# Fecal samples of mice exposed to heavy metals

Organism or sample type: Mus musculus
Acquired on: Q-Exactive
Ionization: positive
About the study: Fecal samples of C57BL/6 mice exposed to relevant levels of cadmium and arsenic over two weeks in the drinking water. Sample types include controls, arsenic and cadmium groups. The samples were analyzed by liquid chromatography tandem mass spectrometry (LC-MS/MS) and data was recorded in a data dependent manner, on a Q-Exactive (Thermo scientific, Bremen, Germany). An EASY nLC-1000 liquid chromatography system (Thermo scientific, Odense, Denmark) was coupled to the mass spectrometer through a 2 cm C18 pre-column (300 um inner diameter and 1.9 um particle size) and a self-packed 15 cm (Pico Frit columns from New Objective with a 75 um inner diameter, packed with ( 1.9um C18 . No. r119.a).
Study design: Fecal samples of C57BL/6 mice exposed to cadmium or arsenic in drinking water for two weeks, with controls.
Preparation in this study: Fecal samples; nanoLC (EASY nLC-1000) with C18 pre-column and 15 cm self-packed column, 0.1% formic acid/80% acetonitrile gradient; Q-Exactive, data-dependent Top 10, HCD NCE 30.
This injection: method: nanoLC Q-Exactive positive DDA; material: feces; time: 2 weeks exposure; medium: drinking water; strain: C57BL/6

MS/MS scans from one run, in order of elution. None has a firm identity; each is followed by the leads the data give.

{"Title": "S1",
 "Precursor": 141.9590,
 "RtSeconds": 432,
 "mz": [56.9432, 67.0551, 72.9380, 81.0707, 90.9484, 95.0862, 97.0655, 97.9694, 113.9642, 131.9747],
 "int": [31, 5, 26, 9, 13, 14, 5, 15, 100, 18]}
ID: Probably not a sample metabolite as such: iron adduct ion, FeC3H4NO2+. (p = 0.97)

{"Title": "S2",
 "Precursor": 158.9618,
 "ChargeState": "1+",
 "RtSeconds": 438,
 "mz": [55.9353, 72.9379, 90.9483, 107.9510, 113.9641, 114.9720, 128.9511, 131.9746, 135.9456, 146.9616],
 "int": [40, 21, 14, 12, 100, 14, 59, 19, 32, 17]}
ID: Reads as inorganic or metal-containing ion. (p = 0.80)

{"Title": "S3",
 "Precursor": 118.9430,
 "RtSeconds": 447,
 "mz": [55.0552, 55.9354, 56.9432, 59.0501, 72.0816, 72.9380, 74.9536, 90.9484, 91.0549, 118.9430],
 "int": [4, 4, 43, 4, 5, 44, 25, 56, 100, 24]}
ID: Probably not a sample metabolite as such: iron adduct ion, FeCH3O3+. (p = 0.97)

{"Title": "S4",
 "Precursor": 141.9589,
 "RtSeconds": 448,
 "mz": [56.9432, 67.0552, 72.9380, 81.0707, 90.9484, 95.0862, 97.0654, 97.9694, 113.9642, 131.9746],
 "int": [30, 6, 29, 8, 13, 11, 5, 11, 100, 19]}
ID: Probably not a sample metabolite as such: iron adduct ion, FeC3H4NO2+. (p = 0.97)

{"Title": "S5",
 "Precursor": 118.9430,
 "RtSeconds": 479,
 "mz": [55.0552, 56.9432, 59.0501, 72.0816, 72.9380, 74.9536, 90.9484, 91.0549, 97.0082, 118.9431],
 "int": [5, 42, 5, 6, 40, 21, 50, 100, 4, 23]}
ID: Probably not a sample metabolite as such: iron adduct ion, FeCH3O3+. (p = 0.97)

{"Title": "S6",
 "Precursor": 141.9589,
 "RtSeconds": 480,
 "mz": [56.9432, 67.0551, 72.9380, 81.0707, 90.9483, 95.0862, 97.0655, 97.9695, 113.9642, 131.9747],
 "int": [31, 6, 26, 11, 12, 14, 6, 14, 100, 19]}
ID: Probably not a sample metabolite as such: iron adduct ion, FeC3H4NO2+. (p = 0.97)

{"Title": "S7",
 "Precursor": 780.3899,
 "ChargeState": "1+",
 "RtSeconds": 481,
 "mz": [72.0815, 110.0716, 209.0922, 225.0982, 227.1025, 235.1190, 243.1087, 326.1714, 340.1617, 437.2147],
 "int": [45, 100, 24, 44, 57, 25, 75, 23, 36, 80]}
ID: Peaks explained: 110.0716 C5H8N3+, 72.0815 C4H10N+. Ion formula probably C34H54N9O12+. (p = 0.69).
Structure candidates for C34H53N9O12 [M+H]+, most likely first: CC(=O)NC(C(=O)NC(C(=O)NC(C(=O)N1CCCC1C(=O)N1CCCC1C(=O)NC(Cc1cnc[nH]1)C(=O)NC(CO)C(=O)O)C(C)C)C(C)O)C(C)O (in silico): 16% | not listed: 84%

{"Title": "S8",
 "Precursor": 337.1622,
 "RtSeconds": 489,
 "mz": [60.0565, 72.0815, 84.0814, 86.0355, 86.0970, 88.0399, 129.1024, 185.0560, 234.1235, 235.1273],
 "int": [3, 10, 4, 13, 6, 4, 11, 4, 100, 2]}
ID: Reads as metal adduct ion. (p = 0.54)

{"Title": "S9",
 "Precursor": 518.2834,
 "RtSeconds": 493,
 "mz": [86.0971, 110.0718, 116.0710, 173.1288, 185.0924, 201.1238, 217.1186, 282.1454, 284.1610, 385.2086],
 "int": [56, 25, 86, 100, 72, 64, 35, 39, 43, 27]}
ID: Low-mass fragments fit 116.0710 C5H10NO2+, 110.0718 C5H8N3+, 86.0971 C5H12N+. Possible markers: 110.0718 (histidine immonium), 86.0971 (leucine or isoleucine immonium).

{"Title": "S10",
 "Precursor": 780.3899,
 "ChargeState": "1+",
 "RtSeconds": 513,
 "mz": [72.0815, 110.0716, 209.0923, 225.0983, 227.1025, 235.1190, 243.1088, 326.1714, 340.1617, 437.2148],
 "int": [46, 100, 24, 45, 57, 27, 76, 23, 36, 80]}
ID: Ion formula probably C34H54N9O12+. (p = 0.59).
Structure candidates for C34H53N9O12 [M+H]+, most likely first: CC(=O)NC(C(=O)NC(C(=O)NC(C(=O)N1CCCC1C(=O)N1CCCC1C(=O)NC(Cc1cnc[nH]1)C(=O)NC(CO)C(=O)O)C(C)C)C(C)O)C(C)O (in silico): 14% | not listed: 86%

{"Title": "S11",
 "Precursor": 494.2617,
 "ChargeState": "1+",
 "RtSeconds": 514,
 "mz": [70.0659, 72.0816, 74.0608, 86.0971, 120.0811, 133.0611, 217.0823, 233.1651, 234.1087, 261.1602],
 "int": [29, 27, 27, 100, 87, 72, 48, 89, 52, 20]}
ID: Low-mass fragments fit 120.0811 C8H10N+, 86.0971 C5H12N+, 74.0608 C3H8NO+, 72.0816 C4H10N+, 70.0659 C4H8N+. Possible markers: 120.0811 (phenylalanine immonium), 86.0971 (leucine or isoleucine immonium), 70.0659 (proline immonium).

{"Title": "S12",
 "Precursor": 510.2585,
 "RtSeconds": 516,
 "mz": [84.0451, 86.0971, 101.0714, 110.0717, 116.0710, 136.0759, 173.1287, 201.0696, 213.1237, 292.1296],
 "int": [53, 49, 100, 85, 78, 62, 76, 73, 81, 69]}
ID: Ion formula probably C20H40N5O8S+. This ion alone may not settle the call. (p = 0.55)

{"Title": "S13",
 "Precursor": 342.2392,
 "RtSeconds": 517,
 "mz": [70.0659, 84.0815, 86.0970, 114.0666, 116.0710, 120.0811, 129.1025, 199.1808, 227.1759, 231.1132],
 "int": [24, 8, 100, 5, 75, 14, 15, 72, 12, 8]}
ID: [M+H]+ of C17H31N3O4; a weak lead is Ile-Ile-Pro, CCC(C)C(N)C(=O)NC(C(=O)N1CCCC1C(=O)O)C(C)CC or something close to it. Likely class: Carboxylic acids and derivatives. (p = 0.52).
Structure candidates for C17H31N3O4 [M+H]+, most likely first: Ile-Ile-Pro, CCC(C)C(N)C(=O)NC(C(=O)N1CCCC1C(=O)O)C(C)CC: 22% | Ile-Leu-Pro, CCC(C)C(N)C(=O)NC(CC(C)C)C(=O)N1CCCC1C(=O)O: 8% | Leu-Ile-Pro, CCC(C)C(NC(=O)C(N)CC(C)C)C(=O)N1CCCC1C(=O)O: 5% | Leu-Leu-Pro, CC(C)CC(N)C(=O)NC(CC(C)C)C(=O)N1CCCC1C(=O)O: 5% | not listed: 60%

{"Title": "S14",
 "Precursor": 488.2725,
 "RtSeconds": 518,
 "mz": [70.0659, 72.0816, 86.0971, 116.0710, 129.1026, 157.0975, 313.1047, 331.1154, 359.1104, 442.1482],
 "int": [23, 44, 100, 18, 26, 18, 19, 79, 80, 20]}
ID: Likely formula C21H37N5O8 ([M+H]+, ion C21H38N5O8+). A better scan would help confirm this. (p = 0.90)

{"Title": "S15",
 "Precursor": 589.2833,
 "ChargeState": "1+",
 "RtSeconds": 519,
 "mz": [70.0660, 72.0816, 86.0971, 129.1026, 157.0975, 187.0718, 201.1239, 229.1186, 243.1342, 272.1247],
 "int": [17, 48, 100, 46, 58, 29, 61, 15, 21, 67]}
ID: Likely formula C24H40N6O11 ([M+H]+, ion C24H41N6O11+). Likely class: Polypeptides. A better scan would help confirm this. (p = 0.92)

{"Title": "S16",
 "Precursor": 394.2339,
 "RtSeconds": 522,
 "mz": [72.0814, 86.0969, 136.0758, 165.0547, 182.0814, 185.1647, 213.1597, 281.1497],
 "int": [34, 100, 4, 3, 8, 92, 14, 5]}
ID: Main product ions: 185.1647 C10H21N2O+, 86.0969 C5H12N+. [M+H]+ of C20H31N3O5; a weak lead is Leu-Val-Tyr, CC(C)CC(N)C(=O)NC(C(=O)NC(Cc1ccc(O)cc1)C(=O)O)C(C)C or something close to it. Likely class: Polypeptides. (p = 0.52).
Structure candidates for C20H31N3O5 [M+H]+, most likely first: Leu-Val-Tyr, CC(C)CC(N)C(=O)NC(C(=O)NC(Cc1ccc(O)cc1)C(=O)O)C(C)C: 41% | Ile-Val-Tyr, CCC(C)C(N)C(=O)NC(C(=O)NC(Cc1ccc(O)cc1)C(=O)O)C(C)C: 12% | not listed: 47%

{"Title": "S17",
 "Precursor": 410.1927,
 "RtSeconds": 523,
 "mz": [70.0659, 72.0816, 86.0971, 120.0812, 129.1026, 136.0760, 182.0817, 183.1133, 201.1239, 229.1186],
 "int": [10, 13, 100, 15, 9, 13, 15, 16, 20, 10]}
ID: [M+H]+ of C19H27N3O7; a weak lead is Ile-Asp-Tyr, CCC(C)C(N)C(=O)NC(CC(=O)O)C(=O)NC(Cc1ccc(O)cc1)C(=O)O or something close to it. Likely class: Polypeptides. (p = 0.52).
Structure candidates for C19H27N3O7 [M+H]+, most likely first: Ile-Asp-Tyr, CCC(C)C(N)C(=O)NC(CC(=O)O)C(=O)NC(Cc1ccc(O)cc1)C(=O)O: 37% | Leu-Asp-Tyr, CC(C)CC(N)C(=O)NC(CC(=O)O)C(=O)NC(Cc1ccc(O)cc1)C(=O)O: 8% | not listed: 55%

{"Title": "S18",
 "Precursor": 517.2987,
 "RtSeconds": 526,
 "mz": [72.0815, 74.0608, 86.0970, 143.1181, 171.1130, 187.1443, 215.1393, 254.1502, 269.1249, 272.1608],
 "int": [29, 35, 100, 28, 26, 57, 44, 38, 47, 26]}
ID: Likely formula C22H40N6O8 ([M+H]+, ion C22H41N6O8+). (p = 0.77)

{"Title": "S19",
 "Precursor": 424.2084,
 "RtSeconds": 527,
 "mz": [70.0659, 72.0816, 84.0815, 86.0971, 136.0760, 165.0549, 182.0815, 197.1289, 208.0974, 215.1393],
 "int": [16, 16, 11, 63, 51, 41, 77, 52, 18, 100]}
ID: Fragments: 215.1393 C10H19N2O3+, 182.0815 C9H12NO3+, 86.0971 C5H12N+. [M+H]+ of C20H29N3O7; a weak lead is Glu-Leu-Tyr, CC(C)CC(NC(=O)C(N)CCC(=O)O)C(=O)NC(Cc1ccc(O)cc1)C(=O)O or something close to it. Likely class: Polypeptides. (p = 0.52).
Structure candidates for C20H29N3O7 [M+H]+, most likely first: Glu-Leu-Tyr, CC(C)CC(NC(=O)C(N)CCC(=O)O)C(=O)NC(Cc1ccc(O)cc1)C(=O)O: 7% | Leu-Glu-Tyr, CC(C)CC(N)C(=O)NC(CCC(=O)O)C(=O)NC(Cc1ccc(O)cc1)C(=O)O: 5% | Glu-Ile-Tyr, CCC(C)C(NC(=O)C(N)CCC(=O)O)C(=O)NC(Cc1ccc(O)cc1)C(=O)O: 4% | Ile-Glu-Tyr, CCC(C)C(N)C(=O)NC(CCC(=O)O)C(=O)NC(Cc1ccc(O)cc1)C(=O)O: 3% | not listed: 81%

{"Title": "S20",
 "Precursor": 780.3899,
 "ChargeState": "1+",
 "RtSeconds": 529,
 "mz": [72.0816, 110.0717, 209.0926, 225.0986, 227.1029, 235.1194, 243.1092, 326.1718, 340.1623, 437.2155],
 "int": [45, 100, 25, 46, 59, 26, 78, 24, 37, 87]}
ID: Ion formula probably C34H54N9O12+. (p = 0.69).
Structure candidates for C34H53N9O12 [M+H]+, most likely first: CC(=O)NC(C(=O)NC(C(=O)NC(C(=O)N1CCCC1C(=O)N1CCCC1C(=O)NC(Cc1cnc[nH]1)C(=O)NC(CO)C(=O)O)C(C)C)C(C)O)C(C)O (in silico): 16% | not listed: 84%

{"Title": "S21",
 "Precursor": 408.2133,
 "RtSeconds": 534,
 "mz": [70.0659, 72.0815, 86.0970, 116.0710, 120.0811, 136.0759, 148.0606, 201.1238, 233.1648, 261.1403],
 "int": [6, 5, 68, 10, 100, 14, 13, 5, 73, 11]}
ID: Main product ions: 233.1648 C14H21N2O+, 136.0759 C8H10NO+, 120.0811 C8H10N+, 86.0970 C5H12N+. [M+H]+ of C20H29N3O6; a weak lead is Leu-Phe-Glu, CC(C)CC(N)C(=O)NC(Cc1ccccc1)C(=O)NC(CCC(=O)O)C(=O)O or something close to it. Likely class: Polypeptides. (p = 0.52).
Structure candidates for C20H29N3O6 [M+H]+, most likely first: Ile-Phe-Glu, CCC(C)C(N)C(=O)NC(Cc1ccccc1)C(=O)NC(CCC(=O)O)C(=O)O: 17% | Leu-Phe-Glu, CC(C)CC(N)C(=O)NC(Cc1ccccc1)C(=O)NC(CCC(=O)O)C(=O)O: 12% | not listed: 71%

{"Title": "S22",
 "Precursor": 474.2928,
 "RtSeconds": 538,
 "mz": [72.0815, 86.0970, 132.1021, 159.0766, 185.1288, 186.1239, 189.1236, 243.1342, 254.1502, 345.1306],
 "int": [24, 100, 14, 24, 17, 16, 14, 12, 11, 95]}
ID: Likely formula C21H39N5O7 ([M+H]+, ion C21H40N5O7+). A better scan would help confirm this. (p = 0.74)

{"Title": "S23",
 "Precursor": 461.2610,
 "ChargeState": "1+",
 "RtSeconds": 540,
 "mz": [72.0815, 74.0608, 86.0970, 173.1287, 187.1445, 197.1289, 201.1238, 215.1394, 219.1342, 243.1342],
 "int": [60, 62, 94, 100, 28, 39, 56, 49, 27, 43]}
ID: Likely formula C20H36N4O8 ([M+H]+, ion C20H37N4O8+). A better scan would help confirm this. (p = 0.79)

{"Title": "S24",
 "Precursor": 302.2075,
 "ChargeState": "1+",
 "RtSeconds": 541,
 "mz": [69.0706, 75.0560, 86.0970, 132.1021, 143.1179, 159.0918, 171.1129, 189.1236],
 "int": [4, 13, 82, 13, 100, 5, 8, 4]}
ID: [M+H]+ of C14H27N3O4; a weak lead is Gly-Leu-Ile, CCC(C)C(NC(=O)C(CC(C)C)NC(=O)CN)C(=O)O or something close to it. (p = 0.50).
Structure candidates for C14H27N3O4 [M+H]+, most likely first: Gly-Ile-Ile, CCC(C)C(NC(=O)C(NC(=O)CN)C(C)CC)C(=O)O: 17% | Gly-Leu-Ile, CCC(C)C(NC(=O)C(CC(C)C)NC(=O)CN)C(=O)O: 5% | Gly-Ile-Leu, CCC(C)C(NC(=O)CN)C(=O)NC(CC(C)C)C(=O)O: 4% | not listed: 74%

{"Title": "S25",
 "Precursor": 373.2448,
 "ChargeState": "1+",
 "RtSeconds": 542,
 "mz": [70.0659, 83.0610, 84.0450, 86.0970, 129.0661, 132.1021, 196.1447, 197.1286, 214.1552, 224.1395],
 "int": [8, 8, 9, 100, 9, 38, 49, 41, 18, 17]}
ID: [M+H]+ of C17H32N4O5; a weak lead is Gln-Leu-Ile, CCC(C)C(NC(=O)C(CC(C)C)NC(=O)C(N)CCC(N)=O)C(=O)O or something close to it. (p = 0.52).
Structure candidates for C17H32N4O5 [M+H]+, most likely first: Gln-Ile-Leu, CCC(C)C(NC(=O)C(N)CCC(N)=O)C(=O)NC(CC(C)C)C(=O)O: 8% | Gln-Leu-Ile, CCC(C)C(NC(=O)C(CC(C)C)NC(=O)C(N)CCC(N)=O)C(=O)O: 5% | Gln-Leu-Leu, CC(C)CC(NC(=O)C(CC(C)C)NC(=O)C(N)CCC(N)=O)C(=O)O: 5% | not listed: 82%

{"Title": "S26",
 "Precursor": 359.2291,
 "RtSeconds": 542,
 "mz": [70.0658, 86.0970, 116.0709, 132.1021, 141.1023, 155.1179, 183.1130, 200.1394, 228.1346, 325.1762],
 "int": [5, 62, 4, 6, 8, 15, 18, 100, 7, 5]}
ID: Fragment formulas: 200.1394 C9H18N3O2+, 183.1130 C9H15N2O2+, 86.0970 C5H12N+. [M+H]+ of C16H30N4O5; a weak lead is Asn-Leu-Ile, CCC(C)C(NC(=O)C(CC(C)C)NC(=O)C(N)CC(N)=O)C(=O)O or something close to it. Likely class: Polypeptides. (p = 0.52)

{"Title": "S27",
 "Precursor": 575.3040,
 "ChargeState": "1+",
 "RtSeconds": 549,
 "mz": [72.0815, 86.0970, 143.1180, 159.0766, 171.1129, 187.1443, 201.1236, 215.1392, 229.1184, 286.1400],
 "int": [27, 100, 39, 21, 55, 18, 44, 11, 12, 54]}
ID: Fragments: 171.1129 C8H15N2O2+, 86.0970 C5H12N+. Likely formula C24H42N6O10 ([M+H]+, ion C24H43N6O10+). (p = 0.76)

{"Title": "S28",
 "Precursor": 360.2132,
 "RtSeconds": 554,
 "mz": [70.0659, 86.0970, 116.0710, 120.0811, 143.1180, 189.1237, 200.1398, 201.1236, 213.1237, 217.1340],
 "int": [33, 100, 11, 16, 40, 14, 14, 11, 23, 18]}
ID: Likely formula C16H29N3O6 ([M+H]+, ion C16H30N3O6+). A better scan would help confirm this. (p = 0.92)

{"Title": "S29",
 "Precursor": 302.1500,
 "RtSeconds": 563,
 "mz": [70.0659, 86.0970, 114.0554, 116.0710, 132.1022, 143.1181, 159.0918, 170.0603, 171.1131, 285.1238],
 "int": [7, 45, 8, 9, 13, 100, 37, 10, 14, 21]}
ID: Peaks explained: 285.1238 C16H17N2O3+, 159.0918 C10H11N2+, 143.1181 C7H15N2O+, 86.0970 C5H12N+. Likely trp-pro, NC(Cc1c[nH]c2ccccc12)C(=O)N1CCCC1C(=O)O or a close isomer (C16H19N3O3, [M+H]+). Likely class: Carboxylic acids and derivatives. (p = 0.79).
Structure candidates for C16H19N3O3 [M+H]+, most likely first: trp-pro, NC(Cc1c[nH]c2ccccc12)C(=O)N1CCCC1C(=O)O: 79% | not listed: 21%

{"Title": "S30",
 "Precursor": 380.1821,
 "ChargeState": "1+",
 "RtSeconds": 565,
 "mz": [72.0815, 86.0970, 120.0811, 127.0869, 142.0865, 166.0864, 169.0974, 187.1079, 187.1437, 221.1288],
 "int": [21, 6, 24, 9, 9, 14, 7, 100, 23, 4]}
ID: Likely Asp-Val-Phe, CC(C)C(NC(=O)C(N)CC(=O)O)C(=O)NC(Cc1ccccc1)C(=O)O or a close isomer (C18H25N3O6, [M+H]+). Likely class: Polypeptides. (p = 0.72).
Structure candidates for C18H25N3O6 [M+H]+, most likely first: Asp-Val-Phe, CC(C)C(NC(=O)C(N)CC(=O)O)C(=O)NC(Cc1ccccc1)C(=O)O: 72% | not listed: 28%
